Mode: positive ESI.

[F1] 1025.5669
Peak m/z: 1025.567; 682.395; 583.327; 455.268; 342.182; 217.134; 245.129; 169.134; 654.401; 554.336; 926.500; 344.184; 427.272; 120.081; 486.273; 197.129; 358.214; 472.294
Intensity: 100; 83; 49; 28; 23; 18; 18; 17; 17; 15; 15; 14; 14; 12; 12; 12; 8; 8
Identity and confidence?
Ion formula probably C50H77N10O13+. Observed at 5.4 min.
Peak formulas, by exact mass: 120.081 C8H10N+; 169.134 C9H17N2O+; 197.129 C10H17N2O2+; 217.134 C13H17N2O+; 245.129 C14H17N2O2+; 342.182 C19H24N3O3+; 344.184 C16H22N7O2+; 358.214 C20H28N3O3+; 472.294 C26H34N9+; 926.500 C45H68N9O12+; 1025.567 precursor

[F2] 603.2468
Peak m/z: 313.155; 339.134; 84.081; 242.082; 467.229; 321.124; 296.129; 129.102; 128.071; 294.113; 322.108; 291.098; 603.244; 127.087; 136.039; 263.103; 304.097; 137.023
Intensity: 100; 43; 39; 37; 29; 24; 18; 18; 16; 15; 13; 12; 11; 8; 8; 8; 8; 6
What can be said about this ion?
C32H35N4O8+; most likely C32H34N4O8 as [M+H]+. No structure assigned. Observed at 5.3 min.
Peak formulas, by exact mass: 84.081 C5H10N+; 127.087 C6H11N2O+; 128.071 C6H10NO2+; 129.102 C6H13N2O+; 136.039 C7H6NO2+; 137.023 C7H5O3+; 242.082 C14H12NO3+; 263.103 C13H15N2O4+; 291.098 C14H15N2O5+; 294.113 C18H16NO3+; 296.129 C18H18NO3+; 304.097 C19H14NO3+; 313.155 C18H21N2O3+; 321.124 C19H17N2O3+; 322.108 C19H16NO4+; 339.134 C19H19N2O4+; 467.229 C25H31N4O5+; 603.244 precursor

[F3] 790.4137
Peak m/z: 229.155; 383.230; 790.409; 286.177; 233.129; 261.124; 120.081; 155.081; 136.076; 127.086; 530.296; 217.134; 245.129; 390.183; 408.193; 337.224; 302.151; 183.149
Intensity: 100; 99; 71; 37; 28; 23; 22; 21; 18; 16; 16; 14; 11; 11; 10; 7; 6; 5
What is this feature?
Fragments with one fitting formula: 155.081 C7H11N2O2+, 136.076 C8H10NO+, 127.086 C6H11N2O+, 120.081 C8H10N+. Possible markers: 136.076 (tyrosine immonium), 120.081 (phenylalanine immonium). No formula scored well. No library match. Observed at 5.4 min.

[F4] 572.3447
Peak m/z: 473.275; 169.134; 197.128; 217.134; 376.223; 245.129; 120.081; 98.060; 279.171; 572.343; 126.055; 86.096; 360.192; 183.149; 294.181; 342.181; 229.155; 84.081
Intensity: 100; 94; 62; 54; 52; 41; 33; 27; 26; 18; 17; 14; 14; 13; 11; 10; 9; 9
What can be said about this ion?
Tentatively CC(C)CC(NC(=O)C(Cc1ccccc1)NC(=O)C1CCCN1C(=O)C1CCCN1C(=O)C(N)C(C)C)C(=O)O or a related isomer (C30H45N5O6, [M+H]+). Observed at 5.4 min.
Peak formulas, by exact mass: 84.081 C5H10N+; 86.096 C5H12N+; 98.060 C5H8NO+; 120.081 C8H10N+; 126.055 C6H8NO2+; 169.134 C9H17N2O+; 183.149 C10H19N2O+; 197.128 C10H17N2O2+; 217.134 C13H17N2O+; 229.155 C11H21N2O3+; 245.129 C14H17N2O2+; 279.171 C15H23N2O3+; 294.181 C15H24N3O3+; 342.181 C19H24N3O3+; 360.192 C19H26N3O4+; 376.223 C20H30N3O4+; 473.275 C25H37N4O5+; 572.343 precursor
Possible structures for C30H45N5O6 [M+H]+ (probability): 58% CC(C)CC(NC(=O)C(Cc1ccccc1)NC(=O)C1CCCN1C(=O)C1CCCN1C(=O)C(N)C(C)C)C(=O)O; 42% not listed

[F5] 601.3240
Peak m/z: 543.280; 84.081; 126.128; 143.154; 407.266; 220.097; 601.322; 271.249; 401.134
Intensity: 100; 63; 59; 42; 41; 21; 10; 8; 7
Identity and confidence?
Fragments with one fitting formula: 143.154 C8H19N2+, 126.128 C8H16N+, 84.081 C5H10N+. Possible markers: 84.081 (lysine or pipecolate immonium). Formula candidates: C31H45N4O8+, score 0.20. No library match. Observed at 5.3 min.

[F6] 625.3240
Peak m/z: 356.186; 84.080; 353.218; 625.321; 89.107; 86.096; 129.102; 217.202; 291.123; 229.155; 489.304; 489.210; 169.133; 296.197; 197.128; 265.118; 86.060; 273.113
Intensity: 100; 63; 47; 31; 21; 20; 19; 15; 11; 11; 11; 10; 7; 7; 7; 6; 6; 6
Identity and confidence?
Fragments with one fitting formula: 169.133 C9H17N2O+, 89.107 C4H13N2+, 86.096 C5H12N+, 86.060 C4H8NO+, 84.080 C5H10N+. Possible markers: 86.096 (leucine or isoleucine immonium), 84.080 (lysine or pipecolate immonium). No formula scored well. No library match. Observed at 5.4 min.

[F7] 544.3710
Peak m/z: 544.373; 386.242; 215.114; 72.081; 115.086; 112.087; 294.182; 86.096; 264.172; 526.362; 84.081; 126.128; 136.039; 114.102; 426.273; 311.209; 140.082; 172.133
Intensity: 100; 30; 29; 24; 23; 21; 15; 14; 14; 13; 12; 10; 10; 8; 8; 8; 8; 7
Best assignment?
Fragments with one fitting formula: 172.133 C9H18NO2+, 140.082 C6H10N3O+, 126.128 C8H16N+, 115.086 C5H11N2O+, 114.102 C5H12N3+, 112.087 C5H10N3+, 86.096 C5H12N+, 84.081 C5H10N+, 72.081 C4H10N+. Possible markers: 86.096 (leucine or isoleucine immonium), 84.081 (lysine or pipecolate immonium). Formula candidates: C26H50N5O7+, score 0.08. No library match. Observed at 5.4 min.

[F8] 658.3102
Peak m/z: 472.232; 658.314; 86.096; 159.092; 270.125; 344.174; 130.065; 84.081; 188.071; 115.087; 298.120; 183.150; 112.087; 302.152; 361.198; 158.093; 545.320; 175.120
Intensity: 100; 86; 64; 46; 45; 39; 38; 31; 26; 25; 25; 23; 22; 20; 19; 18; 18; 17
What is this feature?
Fragments with one fitting formula: 159.092 C10H11N2+, 158.093 C6H12N3O2+, 130.065 C9H8N+, 115.087 C5H11N2O+, 112.087 C5H10N3+, 86.096 C5H12N+, 84.081 C5H10N+. Possible markers: 159.092 (tryptophan immonium), 130.065 (indole methylene), 86.096 (leucine or isoleucine immonium). No formula scored well. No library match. Observed at 5.4 min.

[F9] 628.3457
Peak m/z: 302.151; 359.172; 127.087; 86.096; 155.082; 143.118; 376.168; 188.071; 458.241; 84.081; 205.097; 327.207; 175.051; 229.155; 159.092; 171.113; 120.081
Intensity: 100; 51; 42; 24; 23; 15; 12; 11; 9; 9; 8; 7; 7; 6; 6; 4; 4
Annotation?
Fragments with one fitting formula: 159.092 C10H11N2+, 155.082 C7H11N2O2+, 143.118 C7H15N2O+, 127.087 C6H11N2O+, 86.096 C5H12N+, 84.081 C5H10N+. Possible markers: 86.096 (leucine or isoleucine immonium). No formula scored well. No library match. Observed at 5.3 min.

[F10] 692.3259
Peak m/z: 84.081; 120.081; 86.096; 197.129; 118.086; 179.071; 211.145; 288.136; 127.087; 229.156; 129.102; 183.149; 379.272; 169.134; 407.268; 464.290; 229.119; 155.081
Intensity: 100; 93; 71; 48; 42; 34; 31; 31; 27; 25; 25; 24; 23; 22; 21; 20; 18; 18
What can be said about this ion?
Fragments with one fitting formula: 169.134 C9H17N2O+, 155.081 C7H11N2O2+, 129.102 C6H13N2O+, 127.087 C6H11N2O+, 120.081 C8H10N+, 118.086 C5H12NO2+, 86.096 C5H12N+, 84.081 C5H10N+. Possible markers: 120.081 (phenylalanine immonium), 86.096 (leucine or isoleucine immonium), 84.081 (lysine or pipecolate immonium). No formula scored well. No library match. Observed at 5.3 min.

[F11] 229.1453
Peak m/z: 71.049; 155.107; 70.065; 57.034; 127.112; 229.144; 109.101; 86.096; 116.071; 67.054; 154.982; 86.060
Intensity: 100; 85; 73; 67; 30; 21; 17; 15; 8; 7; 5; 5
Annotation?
Fragments with one fitting formula: 155.107 C9H15O2+, 127.112 C8H15O+, 109.101 C8H13+, 86.096 C5H12N+, 71.049 C4H7O+, 70.065 C4H8N+, 67.054 C5H7+, 57.034 C3H5O+. Possible markers: 86.096 (leucine or isoleucine immonium), 70.065 (proline immonium). No formula scored well. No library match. Observed at 5.3 min.

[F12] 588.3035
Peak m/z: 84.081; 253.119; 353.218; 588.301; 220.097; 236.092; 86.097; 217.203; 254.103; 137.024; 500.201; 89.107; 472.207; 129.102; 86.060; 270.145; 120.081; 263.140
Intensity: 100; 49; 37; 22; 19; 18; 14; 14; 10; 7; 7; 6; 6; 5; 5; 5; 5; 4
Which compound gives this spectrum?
Ion formula probably C29H42N5O8+. The call may need more than this one scan. Observed at 5.3 min.
Peak formulas, by exact mass: 84.081 C5H10N+; 86.060 C4H8NO+; 86.097 C5H12N+; 89.107 C4H13N2+; 120.081 C8H10N+; 129.102 C6H13N2O+; 137.024 C7H5O3+; 217.203 C10H25N4O+; 220.097 C12H14NO3+; 253.119 C12H17N2O4+; 254.103 C12H16NO5+; 263.140 C14H19N2O3+; 270.145 C12H20N3O4+; 472.207 C24H30N3O7+; 500.201 C25H30N3O8+; 588.301 precursor
Possible structures for C29H41N5O8 [M+H]+ (probability): 21% CC(C)C(NC(=O)C1CCCN1)C(=O)NC(CCC(=O)O)C(=O)N1CCCC1C(=O)NC(Cc1ccccc1)C(=O)O; 3% CC(C)C(N)C(=O)N1CCCC1C(=O)NC(CCC(=O)O)C(=O)N1CCCC1C(=O)NC(Cc1ccccc1)C(=O)O (in silico); 76% not listed

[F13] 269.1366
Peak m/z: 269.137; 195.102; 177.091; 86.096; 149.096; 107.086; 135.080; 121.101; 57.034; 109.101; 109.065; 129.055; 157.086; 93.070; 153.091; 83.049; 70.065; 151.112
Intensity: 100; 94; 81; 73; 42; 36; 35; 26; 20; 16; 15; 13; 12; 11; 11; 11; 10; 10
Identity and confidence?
Fragments with one fitting formula: 157.086 C8H13O3+, 151.112 C10H15O+, 149.096 C10H13O+, 135.080 C9H11O+, 129.055 C6H9O3+, 121.101 C9H13+, 109.101 C8H13+, 109.065 C7H9O+, 107.086 C8H11+, 93.070 C7H9+, 86.096 C5H12N+, 83.049 C5H7O+, 70.065 C4H8N+, 57.034 C3H5O+. Possible markers: 86.096 (leucine or isoleucine immonium). No formula scored well. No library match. Observed at 5.3 min.

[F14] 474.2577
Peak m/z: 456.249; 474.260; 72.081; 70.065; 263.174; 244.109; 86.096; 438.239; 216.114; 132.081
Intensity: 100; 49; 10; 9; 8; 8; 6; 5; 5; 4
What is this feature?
Fragments with one fitting formula: 86.096 C5H12N+, 72.081 C4H10N+, 70.065 C4H8N+. No formula scored well. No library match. Observed at 5.4 min.

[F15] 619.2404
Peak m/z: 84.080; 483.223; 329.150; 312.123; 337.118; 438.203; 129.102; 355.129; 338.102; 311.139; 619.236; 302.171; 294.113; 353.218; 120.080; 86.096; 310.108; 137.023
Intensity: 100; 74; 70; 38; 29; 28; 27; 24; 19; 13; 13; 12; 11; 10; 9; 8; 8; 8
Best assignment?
Fragments with one fitting formula: 129.102 C6H13N2O+, 120.080 C8H10N+, 86.096 C5H12N+, 84.080 C5H10N+. Possible markers: 84.080 (lysine or pipecolate immonium). Formula candidates: C32H35N4O9+, score 0.30. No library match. Observed at 5.4 min.

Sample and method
Organism or sample type: Burkholderia
Mass spectrometer: Orbitrap ID-X
Study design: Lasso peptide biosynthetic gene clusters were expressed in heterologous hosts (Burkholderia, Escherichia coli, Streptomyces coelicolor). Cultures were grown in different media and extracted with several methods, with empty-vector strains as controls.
Run details: medium: 2S4G; method: Orbitrap ID-X LC-MS/MS; extract: butanol
Project: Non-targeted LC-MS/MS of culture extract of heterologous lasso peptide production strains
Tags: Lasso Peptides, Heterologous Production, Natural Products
